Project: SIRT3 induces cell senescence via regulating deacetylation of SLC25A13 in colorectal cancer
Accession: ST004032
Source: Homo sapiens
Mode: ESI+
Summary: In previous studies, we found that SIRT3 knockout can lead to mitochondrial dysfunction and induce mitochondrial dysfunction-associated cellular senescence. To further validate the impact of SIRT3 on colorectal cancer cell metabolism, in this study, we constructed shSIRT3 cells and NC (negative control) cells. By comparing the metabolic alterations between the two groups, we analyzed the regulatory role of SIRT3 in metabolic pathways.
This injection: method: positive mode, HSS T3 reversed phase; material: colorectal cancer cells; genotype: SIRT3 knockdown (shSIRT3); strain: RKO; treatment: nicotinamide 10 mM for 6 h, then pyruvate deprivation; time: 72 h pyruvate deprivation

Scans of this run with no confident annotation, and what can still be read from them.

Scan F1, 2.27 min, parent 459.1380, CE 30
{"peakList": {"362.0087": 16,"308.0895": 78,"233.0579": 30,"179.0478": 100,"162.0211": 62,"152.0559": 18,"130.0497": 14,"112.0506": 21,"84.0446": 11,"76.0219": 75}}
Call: Fragments with one fitting formula: 130.0497 C5H8NO3+, 112.0506 C4H6N3O+, 84.0446 C4H6NO+.

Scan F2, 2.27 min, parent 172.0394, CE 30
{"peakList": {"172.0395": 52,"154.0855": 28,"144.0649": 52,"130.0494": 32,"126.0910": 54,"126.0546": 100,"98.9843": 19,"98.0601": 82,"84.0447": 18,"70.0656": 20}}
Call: Composition C5H11NNaO2S+; not identified further. Another ion of the same compound would help confirm this.

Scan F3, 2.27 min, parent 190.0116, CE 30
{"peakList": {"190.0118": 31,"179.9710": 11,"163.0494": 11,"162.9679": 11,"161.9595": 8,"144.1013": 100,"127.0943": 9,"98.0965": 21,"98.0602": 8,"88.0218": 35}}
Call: Likely inorganic or metal-containing ion. A better scan would help confirm this.

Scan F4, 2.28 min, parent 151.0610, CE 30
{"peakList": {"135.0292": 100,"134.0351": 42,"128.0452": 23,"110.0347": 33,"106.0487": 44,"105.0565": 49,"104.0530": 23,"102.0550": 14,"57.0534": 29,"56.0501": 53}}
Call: Composition C5H12NO2S+; not identified further. The selected precursor is its M+1 isotope peak.

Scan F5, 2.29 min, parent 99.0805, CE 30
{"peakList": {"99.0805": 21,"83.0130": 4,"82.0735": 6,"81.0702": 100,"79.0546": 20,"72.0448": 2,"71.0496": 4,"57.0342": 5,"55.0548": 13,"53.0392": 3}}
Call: Likely formula C6H10O ([M+H]+, ion C6H11O+).
Peaks: 55.0548 C4H7+; 57.0342 C3H5O+; 81.0702 C6H9+; 99.0805 C6H11O+ precursor
Candidates for C6H10O [M+H]+, with the chance of each: 25% Cyclohexanone, O=C1CCCCC1; 8% 3-methylcyclopentanone, CC1CCC(=O)C1; 7% 4-hexen-3-one, CC=CC(=O)CC; 60% something else

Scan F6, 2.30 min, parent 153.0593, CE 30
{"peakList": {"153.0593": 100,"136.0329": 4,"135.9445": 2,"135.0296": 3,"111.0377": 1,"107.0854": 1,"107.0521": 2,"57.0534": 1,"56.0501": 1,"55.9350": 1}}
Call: Composition C5H6N5O+; not identified further. The selected precursor is its M+1 isotope peak.

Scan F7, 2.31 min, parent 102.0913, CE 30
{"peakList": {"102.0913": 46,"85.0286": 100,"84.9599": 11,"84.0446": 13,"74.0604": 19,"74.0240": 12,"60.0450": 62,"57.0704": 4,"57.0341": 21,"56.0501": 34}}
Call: Composition C5H12NO+; not identified further. May be an in-source fragment. The spectrum may be mixed.
Peaks: 56.0501 C3H6N+; 57.0341 C3H5O+; 57.0704 C4H9+; 60.0450 C2H6NO+; 74.0604 C3H8NO+; 102.0913 C5H12NO+ precursor

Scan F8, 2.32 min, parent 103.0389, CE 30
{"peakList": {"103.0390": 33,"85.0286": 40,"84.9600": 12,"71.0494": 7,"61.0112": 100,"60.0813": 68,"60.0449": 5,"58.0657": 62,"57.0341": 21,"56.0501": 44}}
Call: Composition C4H7O3+; not identified further. Another ion of the same compound would help confirm this. Some main peaks are unassigned, so the spectrum may be mixed.

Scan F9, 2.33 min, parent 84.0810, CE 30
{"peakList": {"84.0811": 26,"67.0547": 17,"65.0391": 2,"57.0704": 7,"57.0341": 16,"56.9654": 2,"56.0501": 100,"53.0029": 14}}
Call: Likely formula C5H9N ([M+H]+, ion C5H10N+).
Peaks: 56.0501 C3H6N+; 57.0704 C4H9+; 67.0547 C5H7+; 84.0811 C5H10N+ precursor
Candidates for C5H9N [M+H]+, with the chance of each: 31% Pentanenitrile, CCCCC#N; 4% 2-methyl-3-methylideneazetidine, C=C1CNC1C; 65% something else

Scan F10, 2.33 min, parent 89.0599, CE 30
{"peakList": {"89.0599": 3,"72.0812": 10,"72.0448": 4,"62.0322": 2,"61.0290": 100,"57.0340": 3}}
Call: Likely formula C4H8O2 ([M+H]+, ion C4H9O2+).
Peaks: 61.0290 C2H5O2+; 89.0599 C4H9O2+ precursor
Candidates for C4H8O2 [M+H]+, with the chance of each: 41% Ethyl acetate, CCOC(C)=O; 5% 2-methoxy-3-methyloxirane, COC1OC1C; 4% 2-methyloxetan-2-ol, CC1(O)CCO1; 50% something else

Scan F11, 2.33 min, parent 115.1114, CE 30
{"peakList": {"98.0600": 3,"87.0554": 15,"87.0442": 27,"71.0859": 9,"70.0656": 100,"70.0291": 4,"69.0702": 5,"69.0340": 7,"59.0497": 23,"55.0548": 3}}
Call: Mass differences fit C4H8 to 59.0497. Fragments with one fitting formula: 71.0859 C5H11+, 70.0656 C4H8N+, 59.0497 C3H7O+. Possible markers: 70.0656 (proline immonium).

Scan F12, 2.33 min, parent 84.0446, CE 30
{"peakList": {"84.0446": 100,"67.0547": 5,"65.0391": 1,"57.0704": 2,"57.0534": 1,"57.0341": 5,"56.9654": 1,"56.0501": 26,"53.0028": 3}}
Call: Likely formula C4H5NO ([M+H]+, ion C4H6NO+). The spectrum may be mixed.
Peaks: 53.0028 C3HO+; 56.0501 C3H6N+; 57.0341 C3H5O+; 84.0446 C4H6NO+ precursor

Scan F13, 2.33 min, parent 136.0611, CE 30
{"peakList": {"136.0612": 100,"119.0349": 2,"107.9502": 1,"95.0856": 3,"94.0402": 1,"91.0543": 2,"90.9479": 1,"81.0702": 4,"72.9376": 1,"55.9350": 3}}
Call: Ion formula probably C5H6N5+.

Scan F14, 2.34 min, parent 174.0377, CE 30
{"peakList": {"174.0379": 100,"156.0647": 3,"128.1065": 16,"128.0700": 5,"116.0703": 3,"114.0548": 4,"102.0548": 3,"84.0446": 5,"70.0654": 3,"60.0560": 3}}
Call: Composition C5H5N5NaO+; not identified further. Another ion of the same compound would help confirm this.

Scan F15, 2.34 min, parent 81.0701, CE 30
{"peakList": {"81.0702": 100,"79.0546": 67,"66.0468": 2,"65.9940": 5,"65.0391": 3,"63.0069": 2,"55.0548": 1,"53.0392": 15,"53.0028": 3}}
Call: Mass differences fit C2H4 to 53.0392. Fragments with one fitting formula: 79.0546 C6H7+.
